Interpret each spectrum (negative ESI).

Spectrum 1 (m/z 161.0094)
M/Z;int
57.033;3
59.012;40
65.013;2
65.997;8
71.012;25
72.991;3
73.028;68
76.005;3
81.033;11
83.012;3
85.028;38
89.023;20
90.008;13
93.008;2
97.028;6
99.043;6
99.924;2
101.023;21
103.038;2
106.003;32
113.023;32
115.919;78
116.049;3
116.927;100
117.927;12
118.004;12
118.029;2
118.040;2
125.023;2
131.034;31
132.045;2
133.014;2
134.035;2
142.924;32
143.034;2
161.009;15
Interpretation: Fragments with one fitting formula: 89.023 C3H5O3-, 73.028 C3H5O2-, 71.012 C3H3O2-, 59.012 C2H3O2-. Commonly read as 89.023 (lactate), though other structures fit. The spectrum may be mixed. tR 13.7 min. Collision energy 30.

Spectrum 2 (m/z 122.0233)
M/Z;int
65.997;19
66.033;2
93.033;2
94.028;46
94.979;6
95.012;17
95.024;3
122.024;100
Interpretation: Ion C6H4NO2-, likely [M-H]- of C6H5NO2; structure open. Estimated probability 0.87. The spectrum may be mixed. tR 13.7 min. Collision energy 30.
Annotated peaks: 122.024: C6H4NO2- precursor | 95.012: C5H3O2- (loss of HCN) | 94.028: C5H4NO- (loss of CO) | 65.997: C3NO- (loss of C3H4O)

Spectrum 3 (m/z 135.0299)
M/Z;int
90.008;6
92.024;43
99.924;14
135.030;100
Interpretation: Ion formula C5H3N4O-; adduct and structure open. This scan alone may not settle the call. Estimated probability 0.90. The spectrum may be mixed. tR 13.7 min. Collision energy 30.
Annotated peaks: 135.030: C5H3N4O- precursor | 92.024: C4H2N3- (loss of HNCO) | 90.008: C4N3- (loss of CH3NO)

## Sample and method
Organism: Mus musculus
MS platform: Thermo Q Exactive Orbitrap
Study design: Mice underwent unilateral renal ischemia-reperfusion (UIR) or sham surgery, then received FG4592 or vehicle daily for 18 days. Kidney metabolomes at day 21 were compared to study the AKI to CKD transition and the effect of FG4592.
Time: day 21 after surgery
Method: negative mode
Material: kidney
Treatment: sham surgery
Strain: C57BL/6
Title: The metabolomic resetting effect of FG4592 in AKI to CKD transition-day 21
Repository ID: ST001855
